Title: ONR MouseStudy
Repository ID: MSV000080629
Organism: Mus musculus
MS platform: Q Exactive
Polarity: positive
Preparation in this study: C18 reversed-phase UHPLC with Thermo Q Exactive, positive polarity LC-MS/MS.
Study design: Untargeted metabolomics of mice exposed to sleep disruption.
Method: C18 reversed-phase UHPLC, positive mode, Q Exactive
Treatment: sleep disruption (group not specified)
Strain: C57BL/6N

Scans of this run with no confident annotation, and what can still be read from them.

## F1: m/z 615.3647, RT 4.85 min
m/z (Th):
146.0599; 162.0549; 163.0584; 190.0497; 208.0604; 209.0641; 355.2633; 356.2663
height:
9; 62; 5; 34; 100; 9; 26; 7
Best ion formula, uncertain: C34H51N2O8+. Likely class: Steroids and steroid derivatives. Confidence 0.65.

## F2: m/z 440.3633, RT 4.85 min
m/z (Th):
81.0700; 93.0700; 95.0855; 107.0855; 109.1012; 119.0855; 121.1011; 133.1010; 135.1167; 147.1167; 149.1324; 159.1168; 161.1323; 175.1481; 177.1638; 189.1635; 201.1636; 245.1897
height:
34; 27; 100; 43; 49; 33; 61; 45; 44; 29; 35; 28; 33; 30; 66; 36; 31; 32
Fragments with one fitting formula: 149.1324 C11H17+, 135.1167 C10H15+, 133.1010 C10H13+, 121.1011 C9H13+, 109.1012 C8H13+, 107.0855 C8H11+, 95.0855 C7H11+, 81.0700 C6H9+. Candidate ion formulas, none certain: C28H46N3O+ (score 0.28, explains 100%).

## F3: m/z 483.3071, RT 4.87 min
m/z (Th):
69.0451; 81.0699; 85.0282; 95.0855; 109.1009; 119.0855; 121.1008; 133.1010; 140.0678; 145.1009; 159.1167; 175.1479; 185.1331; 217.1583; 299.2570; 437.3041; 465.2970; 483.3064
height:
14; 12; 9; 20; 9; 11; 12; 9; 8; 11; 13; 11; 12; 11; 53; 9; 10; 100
Losses from the precursor: H2O to 465.2970, CH2O2 to 437.3041. Best ion formula, uncertain: C30H43O5+. Another ion of the same compound would help confirm this. Confidence 0.68.

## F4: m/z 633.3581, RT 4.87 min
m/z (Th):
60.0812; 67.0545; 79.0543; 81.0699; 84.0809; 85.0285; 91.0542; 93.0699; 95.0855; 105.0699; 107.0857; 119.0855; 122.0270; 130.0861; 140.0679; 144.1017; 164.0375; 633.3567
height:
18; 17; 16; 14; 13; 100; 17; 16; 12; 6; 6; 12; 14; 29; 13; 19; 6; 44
Fragments with one fitting formula: 93.0699 C7H9+, 91.0542 C7H7+, 85.0285 C4H5O2+, 84.0809 C5H10N+, 81.0699 C6H9+, 79.0543 C6H7+, 67.0545 C5H7+, 60.0812 C3H10N+.

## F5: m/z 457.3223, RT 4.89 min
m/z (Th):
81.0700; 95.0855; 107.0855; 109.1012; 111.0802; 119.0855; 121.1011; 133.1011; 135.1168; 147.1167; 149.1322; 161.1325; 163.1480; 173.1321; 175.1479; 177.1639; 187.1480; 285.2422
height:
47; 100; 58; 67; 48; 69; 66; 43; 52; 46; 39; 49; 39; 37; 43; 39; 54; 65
Fragments with one fitting formula: 161.1325 C12H17+, 135.1168 C10H15+, 121.1011 C9H13+, 119.0855 C9H11+, 109.1012 C8H13+, 107.0855 C8H11+, 95.0855 C7H11+, 81.0700 C6H9+.

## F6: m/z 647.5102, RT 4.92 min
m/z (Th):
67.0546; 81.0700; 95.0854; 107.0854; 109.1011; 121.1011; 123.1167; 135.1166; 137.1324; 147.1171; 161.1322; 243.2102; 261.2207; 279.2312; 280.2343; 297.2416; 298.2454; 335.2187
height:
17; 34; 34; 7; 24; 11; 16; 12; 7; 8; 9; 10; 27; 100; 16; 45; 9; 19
Best ion formula, uncertain: C36H71O9+. Another ion of the same compound would help confirm this. Confidence 0.74.

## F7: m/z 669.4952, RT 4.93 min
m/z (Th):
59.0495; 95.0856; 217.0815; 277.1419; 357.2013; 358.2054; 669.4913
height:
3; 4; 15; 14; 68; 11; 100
Likely formula C36H70O9 ([M+Na]+, ion C36H70NaO9+). Another ion of the same compound would help confirm this. Confidence 0.77.

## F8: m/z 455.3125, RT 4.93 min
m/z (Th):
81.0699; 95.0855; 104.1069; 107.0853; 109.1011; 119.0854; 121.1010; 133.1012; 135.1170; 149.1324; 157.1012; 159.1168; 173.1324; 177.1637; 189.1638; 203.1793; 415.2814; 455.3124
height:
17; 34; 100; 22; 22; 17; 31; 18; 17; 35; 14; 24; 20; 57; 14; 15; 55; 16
Fragments with one fitting formula: 173.1324 C13H17+, 159.1168 C12H15+, 149.1324 C11H17+, 121.1010 C9H13+, 109.1011 C8H13+, 107.0853 C8H11+, 104.1069 C5H14NO+, 95.0855 C7H11+. Candidate ion formulas, none certain: C24H43N2O6+ (score 0.09, explains 100%).

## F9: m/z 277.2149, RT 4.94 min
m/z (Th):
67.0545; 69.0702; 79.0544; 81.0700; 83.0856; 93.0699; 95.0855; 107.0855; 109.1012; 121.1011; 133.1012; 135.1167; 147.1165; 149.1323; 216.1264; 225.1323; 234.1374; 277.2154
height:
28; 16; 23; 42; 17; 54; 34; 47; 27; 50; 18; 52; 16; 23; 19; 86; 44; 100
Ion formula C18H29O2+; adduct and structure open. Confidence 1.00.

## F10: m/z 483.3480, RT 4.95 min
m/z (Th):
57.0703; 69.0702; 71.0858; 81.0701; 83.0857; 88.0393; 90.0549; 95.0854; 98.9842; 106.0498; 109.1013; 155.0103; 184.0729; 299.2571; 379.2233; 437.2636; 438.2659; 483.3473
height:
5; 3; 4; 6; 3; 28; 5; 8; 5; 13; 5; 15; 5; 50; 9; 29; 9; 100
Best ion formula, uncertain: C29H48NaO4+. Another ion of the same compound would help confirm this.

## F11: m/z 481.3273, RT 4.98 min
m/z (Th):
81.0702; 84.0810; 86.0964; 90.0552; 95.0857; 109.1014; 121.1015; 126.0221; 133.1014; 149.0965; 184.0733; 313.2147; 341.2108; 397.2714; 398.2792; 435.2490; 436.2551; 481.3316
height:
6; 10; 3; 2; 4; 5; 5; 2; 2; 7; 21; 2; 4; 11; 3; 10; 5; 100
Fragments with one fitting formula: 133.1014 C10H13+, 121.1015 C9H13+, 109.1014 C8H13+, 95.0857 C7H11+, 90.0552 C3H8NO2+, 86.0964 C5H12N+, 84.0810 C5H10N+, 81.0702 C6H9+.

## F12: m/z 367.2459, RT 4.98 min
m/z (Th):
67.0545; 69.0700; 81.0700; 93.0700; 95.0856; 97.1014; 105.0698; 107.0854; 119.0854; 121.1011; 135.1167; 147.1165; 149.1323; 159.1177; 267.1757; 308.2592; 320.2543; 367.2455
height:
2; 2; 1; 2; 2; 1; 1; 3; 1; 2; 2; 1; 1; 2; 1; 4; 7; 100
Fragments with one fitting formula: 159.1177 C12H15+, 135.1167 C10H15+, 121.1011 C9H13+, 107.0854 C8H11+, 95.0856 C7H11+, 93.0700 C7H9+, 69.0700 C5H9+, 67.0545 C5H7+.

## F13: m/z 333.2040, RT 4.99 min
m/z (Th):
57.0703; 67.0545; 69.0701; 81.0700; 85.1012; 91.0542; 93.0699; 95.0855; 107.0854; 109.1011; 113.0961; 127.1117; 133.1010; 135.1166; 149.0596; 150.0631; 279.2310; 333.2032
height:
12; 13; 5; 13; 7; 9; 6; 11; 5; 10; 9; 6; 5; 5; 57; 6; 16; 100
Peaks explained: 149.0596 C9H9O2+, 81.0700 C6H9+, 67.0545 C5H7+. Best ion formula, uncertain: C18H30NaO4+. Confidence 0.56.

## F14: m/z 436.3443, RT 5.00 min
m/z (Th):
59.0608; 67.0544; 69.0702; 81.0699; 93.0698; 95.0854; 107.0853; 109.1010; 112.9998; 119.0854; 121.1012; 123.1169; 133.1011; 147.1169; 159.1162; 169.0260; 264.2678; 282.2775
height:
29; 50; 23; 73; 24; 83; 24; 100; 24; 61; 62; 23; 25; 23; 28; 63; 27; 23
Ion formula C26H46NO4+; adduct and structure open. This scan alone may not settle the call. Confidence 0.93.

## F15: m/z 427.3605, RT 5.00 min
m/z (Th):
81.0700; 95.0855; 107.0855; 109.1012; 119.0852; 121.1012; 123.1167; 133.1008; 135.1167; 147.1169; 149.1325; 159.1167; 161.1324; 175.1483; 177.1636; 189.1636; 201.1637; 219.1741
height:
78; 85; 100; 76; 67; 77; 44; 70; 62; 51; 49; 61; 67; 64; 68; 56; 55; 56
Fragments with one fitting formula: 161.1324 C12H17+, 133.1008 C10H13+, 121.1012 C9H13+, 119.0852 C9H11+, 109.1012 C8H13+, 107.0855 C8H11+, 95.0855 C7H11+, 81.0700 C6H9+.

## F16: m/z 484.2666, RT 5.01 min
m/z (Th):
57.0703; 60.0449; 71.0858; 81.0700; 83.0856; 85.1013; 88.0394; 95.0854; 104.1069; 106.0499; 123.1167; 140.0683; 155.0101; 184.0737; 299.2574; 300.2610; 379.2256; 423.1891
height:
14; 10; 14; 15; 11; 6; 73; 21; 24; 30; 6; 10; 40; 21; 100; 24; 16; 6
Assigned ions: 299.2574 C18H35O3+, 184.0737 C5H15NO4P+, 155.0101 C3H8O5P+, 106.0499 C3H8NO3+, 104.1069 C5H14NO+, 88.0394 C3H6NO2+. Tentatively the lipid LPS 15:0 (C21H42NO9P, [M+H]+). Confidence 0.58.

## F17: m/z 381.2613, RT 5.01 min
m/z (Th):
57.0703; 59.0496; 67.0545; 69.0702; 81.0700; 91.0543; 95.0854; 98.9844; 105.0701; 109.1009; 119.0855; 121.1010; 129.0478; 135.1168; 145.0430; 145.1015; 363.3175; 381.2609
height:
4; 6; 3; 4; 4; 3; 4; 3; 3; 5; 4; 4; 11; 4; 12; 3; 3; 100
Fragments with one fitting formula: 135.1168 C10H15+, 121.1010 C9H13+, 119.0855 C9H11+, 109.1009 C8H13+, 95.0854 C7H11+, 81.0700 C6H9+, 69.0702 C5H9+, 59.0496 C3H7O+.

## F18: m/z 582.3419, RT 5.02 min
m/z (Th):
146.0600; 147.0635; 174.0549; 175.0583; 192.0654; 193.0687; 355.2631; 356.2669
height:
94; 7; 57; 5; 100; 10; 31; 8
Likely formula C34H47NO7 ([M+H]+, ion C34H48NO7+). Likely class: Steroids and steroid derivatives. This scan alone may not settle the call. Confidence 0.91.
Candidates for C34H47NO7 [M+H]+, with the chance of each: CC(CCC(=O)O)C1CCC2C3C(O)CC4CC(OC(=O)CC5C(=O)Nc6ccccc65)CCC4(C)C3CC(O)C12C (in silico) (0.15); not listed (0.85)

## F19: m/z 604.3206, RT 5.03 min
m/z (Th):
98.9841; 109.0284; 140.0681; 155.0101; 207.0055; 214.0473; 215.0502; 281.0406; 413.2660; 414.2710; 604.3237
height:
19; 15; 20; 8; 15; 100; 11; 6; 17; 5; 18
Likely formula C34H47NO7 ([M+Na]+, ion C34H47NNaO7+). This scan alone may not settle the call. Confidence 0.72.
Candidates for C34H47NO7 [M+Na]+, with the chance of each: CC(CCC(=O)O)C1CCC2C3C(O)CC4CC(OC(=O)CC5C(=O)Nc6ccccc65)CCC4(C)C3CC(O)C12C (in silico) (0.14); not listed (0.86)

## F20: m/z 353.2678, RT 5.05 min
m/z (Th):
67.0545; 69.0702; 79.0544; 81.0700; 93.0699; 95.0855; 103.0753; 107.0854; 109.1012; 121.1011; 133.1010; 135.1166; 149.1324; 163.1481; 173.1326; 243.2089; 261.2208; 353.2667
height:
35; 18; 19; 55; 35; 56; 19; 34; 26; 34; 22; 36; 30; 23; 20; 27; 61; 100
Tentatively the lipid MG 18:3 (C21H36O4, [M+H]+). Confidence 0.57.

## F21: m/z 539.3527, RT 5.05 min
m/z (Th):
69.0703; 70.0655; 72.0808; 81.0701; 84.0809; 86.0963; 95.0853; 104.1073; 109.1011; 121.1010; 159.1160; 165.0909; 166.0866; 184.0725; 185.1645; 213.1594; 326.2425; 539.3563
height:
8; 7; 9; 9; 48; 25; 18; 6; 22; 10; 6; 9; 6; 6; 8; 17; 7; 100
Fragments with one fitting formula: 121.1010 C9H13+, 109.1011 C8H13+, 95.0853 C7H11+, 86.0963 C5H12N+, 84.0809 C5H10N+, 81.0701 C6H9+, 72.0808 C4H10N+, 69.0703 C5H9+. Candidate ion formulas, none certain: C25H51N2O10+ (score 0.13, explains 100%).

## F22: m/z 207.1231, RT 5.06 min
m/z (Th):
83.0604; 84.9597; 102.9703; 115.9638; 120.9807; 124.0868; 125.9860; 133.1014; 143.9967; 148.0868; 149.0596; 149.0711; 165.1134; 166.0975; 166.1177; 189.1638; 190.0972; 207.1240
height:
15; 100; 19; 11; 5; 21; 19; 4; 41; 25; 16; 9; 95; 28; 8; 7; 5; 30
Losses from the precursor: C2H2O to 165.1134. Assigned ions: 166.0975 C8H12N3O+, 165.1134 C8H13N4+, 148.0868 C8H10N3+, 124.0868 C6H10N3+. Ion formula C10H15N4O+; adduct and structure open. Confidence 0.96.

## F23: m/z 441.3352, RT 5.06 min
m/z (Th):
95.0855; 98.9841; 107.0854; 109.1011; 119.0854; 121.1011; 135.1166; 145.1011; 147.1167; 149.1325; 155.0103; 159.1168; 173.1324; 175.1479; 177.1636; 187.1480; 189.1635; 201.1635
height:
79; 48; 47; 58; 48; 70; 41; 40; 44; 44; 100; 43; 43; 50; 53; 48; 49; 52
Ion formula C29H45O3+; adduct and structure open. This scan alone may not settle the call. Confidence 0.98.
Candidates for C29H44O3 [M+H]+, with the chance of each: Akebonic Acid, C=C1CCC2(C(=O)O)CCC3(C)C(=CCC4C5(C)CCC(O)C(C)(C)C5CCC43C)C2C1 (0.11); not listed (0.89)

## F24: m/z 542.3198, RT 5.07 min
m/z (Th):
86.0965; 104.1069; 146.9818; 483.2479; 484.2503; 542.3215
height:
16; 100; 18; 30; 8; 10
Losses from the precursor: C3H9N to 483.2479. Likely formula C26H50NO7P ([M+Na]+, ion C26H50NNaO7P+). Likely class: Glycerophospholipids. Confidence 0.95.

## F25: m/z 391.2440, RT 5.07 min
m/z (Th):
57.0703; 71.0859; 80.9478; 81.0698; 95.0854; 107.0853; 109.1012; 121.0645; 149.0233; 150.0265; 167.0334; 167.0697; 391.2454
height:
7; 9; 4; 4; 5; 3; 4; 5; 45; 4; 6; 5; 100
Fragment formulas: 149.0233 C8H5O3+, 71.0859 C5H11+. Best ion formula, uncertain: C21H36NaO5+. Confidence 0.51.
